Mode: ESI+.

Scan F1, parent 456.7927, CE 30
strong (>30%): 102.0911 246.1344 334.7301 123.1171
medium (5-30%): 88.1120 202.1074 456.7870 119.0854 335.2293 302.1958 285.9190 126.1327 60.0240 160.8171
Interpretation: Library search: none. No confident formula. Fragments with one fitting formula: 123.1171 C9H15+, 119.0854 C9H11+, 102.0911 C5H12NO+, 88.1120 C5H14N+. Elutes at 1.1 min.

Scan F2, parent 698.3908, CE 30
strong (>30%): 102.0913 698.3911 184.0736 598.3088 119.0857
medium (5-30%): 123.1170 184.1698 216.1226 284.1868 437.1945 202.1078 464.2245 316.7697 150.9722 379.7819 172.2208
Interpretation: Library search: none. No confident formula. Fragments with one fitting formula: 123.1170 C9H15+, 119.0857 C9H11+, 102.0913 C5H12NO+. Elutes at 1.1 min.

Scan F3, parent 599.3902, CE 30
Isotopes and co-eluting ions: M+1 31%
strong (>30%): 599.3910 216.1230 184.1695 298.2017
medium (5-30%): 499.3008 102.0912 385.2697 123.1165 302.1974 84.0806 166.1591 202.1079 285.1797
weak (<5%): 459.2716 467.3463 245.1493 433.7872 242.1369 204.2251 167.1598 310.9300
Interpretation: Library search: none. No confident formula. Fragments with one fitting formula: 166.1591 C11H20N+, 123.1165 C9H15+, 102.0912 C5H12NO+, 84.0806 C5H10N+. Elutes at 1.1 min.

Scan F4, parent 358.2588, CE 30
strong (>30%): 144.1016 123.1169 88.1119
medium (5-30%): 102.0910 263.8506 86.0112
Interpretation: Best ion formula, uncertain: C19H36NO5+. This scan alone may not settle the call. The spectrum may be mixed. Elutes at 1.1 min.

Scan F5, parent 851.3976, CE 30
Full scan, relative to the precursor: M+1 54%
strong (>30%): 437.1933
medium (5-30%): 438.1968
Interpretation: Best ion formula, uncertain: C48H60NaO12+. Elutes at 1.1 min.

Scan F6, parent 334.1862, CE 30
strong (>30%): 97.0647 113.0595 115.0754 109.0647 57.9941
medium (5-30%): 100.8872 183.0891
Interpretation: Composition C15H28NO7+; not identified further. This scan alone may not settle the call. Elutes at 1.1 min.

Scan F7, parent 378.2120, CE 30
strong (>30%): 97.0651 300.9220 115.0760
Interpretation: C17H32NO8+; most likely C17H28O8 as [M+NH4]+. No structure assigned. This scan alone may not settle the call. Elutes at 1.1 min.
Ranked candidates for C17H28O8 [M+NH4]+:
  C(OCC(COCC1CO1)(COCC1CO1)COCC1CO1)C1CO1, p=34%
  CCC(=O)OCC(COC(=O)CC)(COC(=O)CC)COC(=O)CC, p=5%
  not listed, p=61%

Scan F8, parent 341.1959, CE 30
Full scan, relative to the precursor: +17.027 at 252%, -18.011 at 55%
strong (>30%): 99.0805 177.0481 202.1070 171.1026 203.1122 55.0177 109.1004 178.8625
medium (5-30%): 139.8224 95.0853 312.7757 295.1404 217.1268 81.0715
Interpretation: Best ion formula, uncertain: C18H29O6+. This scan alone may not settle the call. Much of the strong signal is not assigned to this ion. Elutes at 1.1 min.

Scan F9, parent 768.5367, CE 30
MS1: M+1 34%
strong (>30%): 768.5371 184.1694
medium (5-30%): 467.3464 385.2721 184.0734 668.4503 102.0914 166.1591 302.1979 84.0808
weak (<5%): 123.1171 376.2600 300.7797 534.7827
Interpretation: Best ion formula, uncertain: C42H70N7O6+. This ion alone may not settle the call. Elutes at 1.1 min.

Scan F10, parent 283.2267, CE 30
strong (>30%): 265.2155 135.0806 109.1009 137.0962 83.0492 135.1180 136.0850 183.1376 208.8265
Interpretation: Best ion formula, uncertain: C17H31O3+. The spectrum may be mixed. Elutes at 1.1 min.

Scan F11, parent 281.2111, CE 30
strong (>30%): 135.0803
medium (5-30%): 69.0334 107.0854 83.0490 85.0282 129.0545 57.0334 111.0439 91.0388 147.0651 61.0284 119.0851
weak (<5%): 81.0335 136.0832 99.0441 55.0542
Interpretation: Best ion formula, uncertain: C17H29O3+. The spectrum may be mixed. Elutes at 1.1 min.
Ranked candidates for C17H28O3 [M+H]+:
  Dihydropanaxacol, CCCCCCCC(O)C(O)CC#CC#CC(O)CC, p=12%
  not listed, p=88%

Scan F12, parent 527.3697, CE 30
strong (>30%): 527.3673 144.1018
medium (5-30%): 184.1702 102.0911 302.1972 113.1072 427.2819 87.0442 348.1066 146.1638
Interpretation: Best ion formula, uncertain: C28H51N2O7+. Elutes at 1.1 min.

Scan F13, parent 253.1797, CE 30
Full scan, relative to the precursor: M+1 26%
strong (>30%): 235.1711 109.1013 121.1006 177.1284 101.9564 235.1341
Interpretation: Best ion formula, uncertain: C15H25O3+. Elutes at 1.1 min.

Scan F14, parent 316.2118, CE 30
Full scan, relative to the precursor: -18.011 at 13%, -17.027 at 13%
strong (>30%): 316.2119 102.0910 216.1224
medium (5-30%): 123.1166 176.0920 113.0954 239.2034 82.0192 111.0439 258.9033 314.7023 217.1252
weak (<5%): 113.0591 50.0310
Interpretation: [M+H]+ of C16H29NO5; best candidate, uncertain: COC(=O)CCC(=O)OCCN1C(C)(C)CC(O)CC1(C)C. Elutes at 1.1 min.
Ranked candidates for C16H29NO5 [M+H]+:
  COC(=O)CCC(=O)OCCN1C(C)(C)CC(O)CC1(C)C, p=58%
  C=C(CC(=O)OC)OOCCN1C(C)(C)CC(O)CC1(C)C, p=7%
  COC(=O)CCC(=O)OCCN1C(C)(C)CCC(O)C1(C)C, p=5%
  not listed, p=30%

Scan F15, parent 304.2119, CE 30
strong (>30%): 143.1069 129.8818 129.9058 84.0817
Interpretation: Best ion formula, uncertain: C15H30NO5+. Elutes at 1.1 min.

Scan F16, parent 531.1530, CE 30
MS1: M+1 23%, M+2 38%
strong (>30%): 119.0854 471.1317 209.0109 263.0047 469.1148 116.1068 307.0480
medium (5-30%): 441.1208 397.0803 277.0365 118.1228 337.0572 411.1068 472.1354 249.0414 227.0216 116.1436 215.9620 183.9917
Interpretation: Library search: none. No confident formula. Mass differences fit C2H4O2 to 471.1317. Fragments with one fitting formula: 119.0854 C9H11+, 118.1228 C6H16NO+, 116.1436 C7H18N+, 116.1068 C6H14NO+. Elutes at 1.1 min.

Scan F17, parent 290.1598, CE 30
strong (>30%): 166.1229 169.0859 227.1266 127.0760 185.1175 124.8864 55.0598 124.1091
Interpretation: Best ion formula, uncertain: C13H24NO6+. The spectrum may be mixed. Elutes at 1.1 min.

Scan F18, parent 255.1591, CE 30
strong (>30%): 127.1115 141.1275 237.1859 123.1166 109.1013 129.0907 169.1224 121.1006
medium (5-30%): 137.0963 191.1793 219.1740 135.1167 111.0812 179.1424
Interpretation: C14H23O4+; most likely C14H22O4 as [M+H]+. No structure assigned. The spectrum may be mixed. Elutes at 1.1 min.

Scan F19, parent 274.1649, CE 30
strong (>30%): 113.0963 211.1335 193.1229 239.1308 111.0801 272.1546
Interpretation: Best ion formula, uncertain: C13H24NO5+. Elutes at 1.1 min.

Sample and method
Source: Caenorhabditis elegans
MS platform: Thermo Orbitrap ID-X Tribrid
Sample: medium: NGM plates with OP50, 51 mM NaCl; material: whole worms (day 1 adults); time: day 1 adult; genotype: osm-8(dr170) mutant; method: positive mode lipidomics, C18; chromatography: Reversed phase; Thermo Accucore Vanquish C18+ UHPLC (100 x 2.1mm, 1.5um)
Title: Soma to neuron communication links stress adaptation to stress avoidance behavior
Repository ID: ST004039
